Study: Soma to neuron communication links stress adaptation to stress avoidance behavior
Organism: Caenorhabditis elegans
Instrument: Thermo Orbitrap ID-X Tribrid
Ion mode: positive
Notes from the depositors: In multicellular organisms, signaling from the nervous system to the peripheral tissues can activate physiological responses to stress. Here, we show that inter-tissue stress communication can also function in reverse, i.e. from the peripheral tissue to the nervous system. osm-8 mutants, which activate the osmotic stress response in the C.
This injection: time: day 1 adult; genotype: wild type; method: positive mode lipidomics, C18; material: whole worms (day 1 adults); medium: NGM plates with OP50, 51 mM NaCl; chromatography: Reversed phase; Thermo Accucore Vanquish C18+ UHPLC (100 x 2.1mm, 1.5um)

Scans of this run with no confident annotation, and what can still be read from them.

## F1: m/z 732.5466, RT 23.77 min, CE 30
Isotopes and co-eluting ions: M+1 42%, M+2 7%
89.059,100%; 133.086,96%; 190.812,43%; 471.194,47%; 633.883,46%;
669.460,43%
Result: Ion formula probably C36H78NO13+. Estimated probability 0.69.
Annotated peaks: m/z 89.059 C4H9O2+; m/z 133.086 C6H13O3+
Possible structures for C36H74O13 [M+NH4]+ (probability): CCCCCCCCCCCCOCCOCCOCCOCCOCCOCCOCCOCCOCCOCCOCCOCCO 0.30; CCCCCCCOCCOCCOCCOCCOCCOCCOCCOCCOCCOCCOCCOCCOCCCCC 0.03; not listed 0.67

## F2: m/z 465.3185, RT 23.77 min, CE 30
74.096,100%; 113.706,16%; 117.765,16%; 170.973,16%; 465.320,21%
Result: Composition C25H46NaO6+; not identified further. Another ion of the same compound would help confirm this. Much of the strong signal is not assigned to this ion. The spectrum may be mixed.

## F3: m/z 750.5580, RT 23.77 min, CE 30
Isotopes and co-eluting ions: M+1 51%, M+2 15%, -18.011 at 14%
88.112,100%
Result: Ion formula probably C36H80NO14+. Another ion of the same compound would help confirm this. Estimated probability 0.63.
Annotated peaks: m/z 88.112 C5H14N+

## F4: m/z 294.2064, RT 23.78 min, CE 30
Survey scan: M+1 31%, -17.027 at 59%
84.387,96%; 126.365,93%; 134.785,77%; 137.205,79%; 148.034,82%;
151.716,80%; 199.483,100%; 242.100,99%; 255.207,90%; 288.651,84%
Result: Composition C17H28NO3+; not identified further. A better scan would help confirm this. Much of the strong signal is not assigned to this ion.

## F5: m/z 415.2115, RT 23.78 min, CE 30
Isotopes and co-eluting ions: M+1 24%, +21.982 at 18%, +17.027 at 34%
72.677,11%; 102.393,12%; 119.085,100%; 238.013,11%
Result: Ion formula probably C24H31O6+. A better scan would help confirm this. Estimated probability 0.88.
Annotated peaks: m/z 119.085 C9H11+
Possible structures (probability): Schizandrin, COc1cc2c(c(OC)c1OC)-c1c(cc(OC)c(OC)c1OC)CC(C)(O)C(C)C2 as [M+H-H2O]+ 0.21; Dimethyldibenzylidene sorbitol, Cc1ccc(C2OC3COC(c4ccc(C)c(C)c4)OC3C(C(O)CO)O2)cc1C as [M+H]+ 0.04; CCc1ccc(C2OC3COC(c4ccc(CC)cc4)OC3C(C(O)CO)O2)cc1 as [M+H]+ 0.03; not listed 0.72

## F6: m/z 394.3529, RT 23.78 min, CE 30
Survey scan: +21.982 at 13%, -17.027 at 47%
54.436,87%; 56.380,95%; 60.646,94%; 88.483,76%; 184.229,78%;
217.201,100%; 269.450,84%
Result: Composition C21H48NO5+; not identified further. A better scan would help confirm this. Much of the strong signal is not assigned to this ion.

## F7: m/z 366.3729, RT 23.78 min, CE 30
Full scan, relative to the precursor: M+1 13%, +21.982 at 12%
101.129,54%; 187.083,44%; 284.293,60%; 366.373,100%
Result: Ion formula probably C24H48NO+.

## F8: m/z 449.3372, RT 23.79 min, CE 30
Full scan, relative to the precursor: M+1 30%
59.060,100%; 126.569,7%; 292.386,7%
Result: Ion formula probably C26H45N2O4+. A better scan would help confirm this. Estimated probability 0.88.
Annotated peaks: m/z 59.060 C2H7N2+

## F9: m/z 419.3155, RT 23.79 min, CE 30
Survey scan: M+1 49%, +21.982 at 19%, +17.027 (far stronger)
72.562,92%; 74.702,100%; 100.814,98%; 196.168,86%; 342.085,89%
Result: Ion formula probably C26H43O4+. A better scan would help confirm this. Much of the strong signal is not assigned to this ion.

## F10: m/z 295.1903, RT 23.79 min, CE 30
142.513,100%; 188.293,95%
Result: Ion formula probably C17H27O4+. A better scan would help confirm this. Much of the strong signal is not assigned to this ion. The spectrum may be mixed.

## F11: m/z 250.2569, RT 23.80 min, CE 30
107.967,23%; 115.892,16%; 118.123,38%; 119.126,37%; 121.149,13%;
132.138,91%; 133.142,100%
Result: Not annotated. The spectrum may be mixed.

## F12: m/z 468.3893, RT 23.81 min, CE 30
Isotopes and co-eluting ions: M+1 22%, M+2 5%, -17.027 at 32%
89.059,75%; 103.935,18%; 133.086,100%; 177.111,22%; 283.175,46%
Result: C24H54NO7+; most likely C24H50O7 as [M+NH4]+. No structure assigned. Likely class: Organooxygen compounds. Estimated probability 0.77.
Annotated peaks: m/z 283.175 C12H27O7+
Possible structures for C24H50O7 [M+NH4]+ (probability): Hexaethylene glycol monododecyl ether, CCCCCCCCCCCCOCCOCCOCCOCCOCCOCCO 0.14; CCCCCCCCCCC(C)OCCOCCOCCOCCOCCOCCO (in silico) 0.10; CC(C)CC(C)CC(CC(C)C)OCCOCCOCCOCCOCCOCCO 0.05; not listed 0.71

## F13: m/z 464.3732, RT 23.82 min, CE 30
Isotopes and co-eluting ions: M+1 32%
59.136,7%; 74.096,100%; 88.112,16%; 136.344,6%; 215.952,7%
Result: Composition C28H50NO4+; not identified further. Estimated probability 0.91.
Annotated peaks: m/z 74.096 C4H12N+; m/z 88.112 C5H14N+

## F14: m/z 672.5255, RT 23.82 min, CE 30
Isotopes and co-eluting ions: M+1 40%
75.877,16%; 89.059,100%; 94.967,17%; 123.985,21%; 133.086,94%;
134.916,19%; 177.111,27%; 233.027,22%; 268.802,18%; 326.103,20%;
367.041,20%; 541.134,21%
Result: Ion formula probably C34H74NO11+. Estimated probability 0.65.
Annotated peaks: m/z 89.059 C4H9O2+; m/z 133.086 C6H13O3+; m/z 177.111 C8H17O4+

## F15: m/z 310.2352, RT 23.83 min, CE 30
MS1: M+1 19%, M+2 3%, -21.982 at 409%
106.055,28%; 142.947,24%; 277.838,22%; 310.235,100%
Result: Composition C16H33NNaO3+; not identified further. Another ion of the same compound would help confirm this.

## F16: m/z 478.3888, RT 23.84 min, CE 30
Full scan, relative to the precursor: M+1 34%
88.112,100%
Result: Ion formula probably C29H52NO4+. Likely class: Steroids and steroid derivatives. A better scan would help confirm this. Estimated probability 0.90.
Annotated peaks: m/z 88.112 C5H14N+

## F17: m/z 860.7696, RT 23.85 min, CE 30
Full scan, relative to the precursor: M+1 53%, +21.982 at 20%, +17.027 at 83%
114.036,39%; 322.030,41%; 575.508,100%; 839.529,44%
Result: Ion formula probably C54H102NO6+.

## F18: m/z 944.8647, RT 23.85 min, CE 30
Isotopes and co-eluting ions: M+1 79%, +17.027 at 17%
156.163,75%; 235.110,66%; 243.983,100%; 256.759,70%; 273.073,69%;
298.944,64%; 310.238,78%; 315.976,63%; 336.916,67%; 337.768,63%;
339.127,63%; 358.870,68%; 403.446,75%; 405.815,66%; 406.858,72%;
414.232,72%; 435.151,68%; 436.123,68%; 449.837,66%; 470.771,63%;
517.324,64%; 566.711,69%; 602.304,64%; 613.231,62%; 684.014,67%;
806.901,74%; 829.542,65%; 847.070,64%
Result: Ion formula probably C60H114NO6+. A better scan would help confirm this. Much of the strong signal is not assigned to this ion.

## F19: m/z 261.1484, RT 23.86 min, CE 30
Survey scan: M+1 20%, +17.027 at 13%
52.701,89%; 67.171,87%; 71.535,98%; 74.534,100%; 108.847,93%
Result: Composition C16H21O3+; not identified further. Another ion of the same compound would help confirm this. Much of the strong signal is not assigned to this ion.
